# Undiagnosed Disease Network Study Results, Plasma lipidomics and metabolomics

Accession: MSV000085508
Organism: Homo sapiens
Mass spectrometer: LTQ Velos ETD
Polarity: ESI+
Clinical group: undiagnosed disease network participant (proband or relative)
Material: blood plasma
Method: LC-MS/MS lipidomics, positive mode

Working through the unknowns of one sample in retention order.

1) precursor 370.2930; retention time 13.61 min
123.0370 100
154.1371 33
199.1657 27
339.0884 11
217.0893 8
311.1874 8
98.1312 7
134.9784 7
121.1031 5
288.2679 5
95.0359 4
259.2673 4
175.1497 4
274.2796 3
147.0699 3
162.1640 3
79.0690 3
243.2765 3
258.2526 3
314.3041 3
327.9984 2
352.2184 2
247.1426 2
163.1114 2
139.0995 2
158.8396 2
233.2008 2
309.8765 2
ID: Ion formula probably C21H40NO4+. Much of the strong signal is not assigned to this ion.

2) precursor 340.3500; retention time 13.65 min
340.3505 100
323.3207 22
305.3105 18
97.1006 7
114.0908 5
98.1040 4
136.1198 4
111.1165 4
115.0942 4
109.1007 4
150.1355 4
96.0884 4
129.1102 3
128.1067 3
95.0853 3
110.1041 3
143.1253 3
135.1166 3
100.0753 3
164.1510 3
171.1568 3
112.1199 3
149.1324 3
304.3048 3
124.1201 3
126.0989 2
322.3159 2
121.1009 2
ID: By mass alone: 135.1166 C10H15+, 128.1067 C7H14NO+, 121.1009 C9H13+, 114.0908 C6H12NO+, 111.1165 C8H15+, 109.1007 C8H13+, 100.0753 C5H10NO+, 97.1006 C7H13+, 95.0853 C7H11+. No formula scored well. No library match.

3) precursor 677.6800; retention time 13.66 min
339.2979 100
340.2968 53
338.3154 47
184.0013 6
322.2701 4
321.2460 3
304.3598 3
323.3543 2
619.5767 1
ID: Ion formula probably C44H87N2O2+. The selected precursor is its M+2 isotope peak.

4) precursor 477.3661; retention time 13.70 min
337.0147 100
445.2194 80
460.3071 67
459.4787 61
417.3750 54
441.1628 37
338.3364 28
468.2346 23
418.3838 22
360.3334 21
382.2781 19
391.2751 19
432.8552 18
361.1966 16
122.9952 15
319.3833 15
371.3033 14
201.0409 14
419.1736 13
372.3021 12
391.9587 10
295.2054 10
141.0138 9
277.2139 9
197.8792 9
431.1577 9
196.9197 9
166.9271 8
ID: Ion formula probably C28H49N2O4+. This scan alone may not settle the call. Much of the strong signal is not assigned to this ion.

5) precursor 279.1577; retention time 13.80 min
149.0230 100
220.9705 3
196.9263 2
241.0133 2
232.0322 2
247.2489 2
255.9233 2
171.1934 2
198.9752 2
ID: C16H23O4+; most likely C16H22O4 as [M+H]+. No structure assigned.
Ranked candidates for C16H22O4 [M+H]+: Dibutyl phthalate, CCCCOC(=O)c1ccccc1C(=O)OCCCC 30% | Diisobutyl phthalate, CC(C)COC(=O)c1ccccc1C(=O)OCC(C)C 11% | MEHP, CCCCC(CC)COC(=O)c1ccccc1C(=O)O 8% | Octyl hydrogen phthalate, CCCCCCCCOC(=O)c1ccccc1C(=O)O 5% | not listed 46%
Peaks: 149.0230: C8H5O3+

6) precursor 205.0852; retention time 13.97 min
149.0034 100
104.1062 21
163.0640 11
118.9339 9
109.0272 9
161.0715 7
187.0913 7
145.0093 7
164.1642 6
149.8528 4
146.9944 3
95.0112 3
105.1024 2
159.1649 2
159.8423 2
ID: Ion formula probably C12H13O3+. This scan alone may not settle the call. Much of the strong signal is not assigned to this ion.

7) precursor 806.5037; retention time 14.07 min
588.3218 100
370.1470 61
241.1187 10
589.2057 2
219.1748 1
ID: C48H69N3NaO6+; most likely C48H69N3O6 as [M+Na]+. No structure assigned. This scan alone may not settle the call.
Ranked candidates for C48H69N3O6 [M+Na]+: Irganox 3114, CC(C)(C)c1cc(Cn2c(=O)n(Cc3cc(C(C)(C)C)c(O)c(C(C)(C)C)c3)c(=O)n(Cc3cc(C(C)(C)C)c(O)c(C(C)(C)C)c3)c2=O)cc(C(C)(C)C)c1O 30% | not listed 70%
Peaks: 588.3218: C38H45NaO4+• | 370.1470: C27H18N2+•

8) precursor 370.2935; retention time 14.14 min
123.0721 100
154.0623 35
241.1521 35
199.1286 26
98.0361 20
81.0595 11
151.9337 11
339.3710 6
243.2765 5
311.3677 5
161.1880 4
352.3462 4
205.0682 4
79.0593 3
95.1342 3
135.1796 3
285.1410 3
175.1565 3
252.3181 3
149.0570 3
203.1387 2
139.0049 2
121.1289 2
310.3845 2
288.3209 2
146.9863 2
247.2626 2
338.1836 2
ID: Ion formula probably C21H40NO4+. This scan alone may not settle the call. Much of the strong signal is not assigned to this ion.

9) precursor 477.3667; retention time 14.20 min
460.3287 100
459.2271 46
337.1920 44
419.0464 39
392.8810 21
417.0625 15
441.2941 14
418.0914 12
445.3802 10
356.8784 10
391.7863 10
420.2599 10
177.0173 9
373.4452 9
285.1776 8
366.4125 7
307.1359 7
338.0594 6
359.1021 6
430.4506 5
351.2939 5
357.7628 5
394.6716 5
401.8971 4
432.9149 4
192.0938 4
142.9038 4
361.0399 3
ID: Ion formula probably C28H49N2O4+. This scan alone may not settle the call.

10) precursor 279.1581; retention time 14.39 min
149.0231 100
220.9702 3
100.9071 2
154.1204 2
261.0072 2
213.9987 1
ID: C16H23O4+; most likely C16H22O4 as [M+H]+. No structure assigned. Likely class: Benzene and substituted derivatives.
Ranked candidates for C16H22O4 [M+H]+: Dibutyl phthalate, CCCCOC(=O)c1ccccc1C(=O)OCCCC 29% | Diisobutyl phthalate, CC(C)COC(=O)c1ccccc1C(=O)OCC(C)C 6% | Octyl hydrogen phthalate, CCCCCCCCOC(=O)c1ccccc1C(=O)O 5% | not listed 60%
Peaks: 149.0231: C8H5O3+

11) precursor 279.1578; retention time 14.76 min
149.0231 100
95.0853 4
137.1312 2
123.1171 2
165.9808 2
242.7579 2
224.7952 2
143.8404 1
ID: Tentatively Dibutyl phthalate, CCCCOC(=O)c1ccccc1C(=O)OCCCC or a related isomer (C16H22O4, [M+H]+).
Ranked candidates for C16H22O4 [M+H]+: Dibutyl phthalate, CCCCOC(=O)c1ccccc1C(=O)OCCCC 52% | Diisobutyl phthalate, CC(C)COC(=O)c1ccccc1C(=O)OCC(C)C 7% | MEHP, CCCCC(CC)COC(=O)c1ccccc1C(=O)O 5% | not listed 36%
Peaks: 149.0231: C8H5O3+

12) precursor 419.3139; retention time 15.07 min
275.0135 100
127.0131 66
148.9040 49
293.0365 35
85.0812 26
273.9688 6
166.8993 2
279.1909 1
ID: Ion formula probably C26H43O4+. This scan alone may not settle the call. Much of the strong signal is not assigned to this ion.

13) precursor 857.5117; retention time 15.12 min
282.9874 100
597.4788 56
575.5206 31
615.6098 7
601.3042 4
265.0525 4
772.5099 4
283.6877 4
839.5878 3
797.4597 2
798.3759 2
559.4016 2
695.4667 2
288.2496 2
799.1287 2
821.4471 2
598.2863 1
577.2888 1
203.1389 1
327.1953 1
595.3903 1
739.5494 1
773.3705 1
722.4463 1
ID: Composition C43H79NaO13P+; not identified further. This scan alone may not settle the call.

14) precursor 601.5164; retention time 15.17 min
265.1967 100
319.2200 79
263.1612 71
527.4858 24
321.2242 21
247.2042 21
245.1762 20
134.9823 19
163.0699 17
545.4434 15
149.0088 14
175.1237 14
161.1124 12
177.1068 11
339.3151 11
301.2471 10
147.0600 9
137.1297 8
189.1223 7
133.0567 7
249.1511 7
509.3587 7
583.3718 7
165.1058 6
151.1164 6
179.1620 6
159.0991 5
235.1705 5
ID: Ion formula probably C39H69O4+. This scan alone may not settle the call.

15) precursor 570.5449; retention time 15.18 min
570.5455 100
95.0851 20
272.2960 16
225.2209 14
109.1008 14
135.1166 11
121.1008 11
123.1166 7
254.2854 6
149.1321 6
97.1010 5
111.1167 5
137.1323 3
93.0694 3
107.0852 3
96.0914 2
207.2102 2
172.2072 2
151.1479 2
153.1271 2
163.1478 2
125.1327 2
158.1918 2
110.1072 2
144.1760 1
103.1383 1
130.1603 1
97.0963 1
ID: By mass alone: 163.1478 C12H19+, 153.1271 C10H17O+, 151.1479 C11H19+, 149.1321 C11H17+, 137.1323 C10H17+, 135.1166 C10H15+, 125.1327 C9H17+, 123.1166 C9H15+, 121.1008 C9H13+, 111.1167 C8H15+, 109.1008 C8H13+, 107.0852 C8H11+, 97.1010 C7H13+, 95.0851 C7H11+, 93.0694 C7H9+. No formula scored well. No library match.

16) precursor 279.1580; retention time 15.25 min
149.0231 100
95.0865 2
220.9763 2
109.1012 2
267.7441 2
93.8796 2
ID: Tentatively Dibutyl phthalate, CCCCOC(=O)c1ccccc1C(=O)OCCCC or a related isomer (C16H22O4, [M+H]+).
Ranked candidates for C16H22O4 [M+H]+: Dibutyl phthalate, CCCCOC(=O)c1ccccc1C(=O)OCCCC 52% | Diisobutyl phthalate, CC(C)COC(=O)c1ccccc1C(=O)OCC(C)C 7% | MEHP, CCCCC(CC)COC(=O)c1ccccc1C(=O)O 5% | not listed 36%
Peaks: 149.0231: C8H5O3+

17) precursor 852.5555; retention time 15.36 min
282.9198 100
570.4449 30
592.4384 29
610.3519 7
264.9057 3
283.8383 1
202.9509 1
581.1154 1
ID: Ion formula probably C43H83NO13P+. Another ion of the same compound would help confirm this. Much of the strong signal is not assigned to this ion.

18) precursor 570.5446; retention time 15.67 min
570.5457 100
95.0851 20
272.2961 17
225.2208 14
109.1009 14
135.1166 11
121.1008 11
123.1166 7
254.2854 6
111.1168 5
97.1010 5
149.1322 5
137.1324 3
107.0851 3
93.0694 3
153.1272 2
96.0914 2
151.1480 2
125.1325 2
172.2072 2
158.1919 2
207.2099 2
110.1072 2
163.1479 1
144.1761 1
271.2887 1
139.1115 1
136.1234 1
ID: By mass alone: 163.1479 C12H19+, 153.1272 C10H17O+, 151.1480 C11H19+, 149.1322 C11H17+, 137.1324 C10H17+, 135.1166 C10H15+, 125.1325 C9H17+, 123.1166 C9H15+, 121.1008 C9H13+, 111.1168 C8H15+, 109.1009 C8H13+, 107.0851 C8H11+, 97.1010 C7H13+, 95.0851 C7H11+, 93.0694 C7H9+. No formula scored well. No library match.

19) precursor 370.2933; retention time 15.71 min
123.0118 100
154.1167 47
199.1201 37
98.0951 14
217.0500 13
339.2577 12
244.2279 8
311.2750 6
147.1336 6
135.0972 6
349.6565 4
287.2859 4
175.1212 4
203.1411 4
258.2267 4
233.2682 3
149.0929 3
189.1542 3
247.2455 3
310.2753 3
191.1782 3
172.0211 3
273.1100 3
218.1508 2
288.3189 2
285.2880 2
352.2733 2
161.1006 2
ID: Ion formula probably C21H40NO4+. This scan alone may not settle the call.
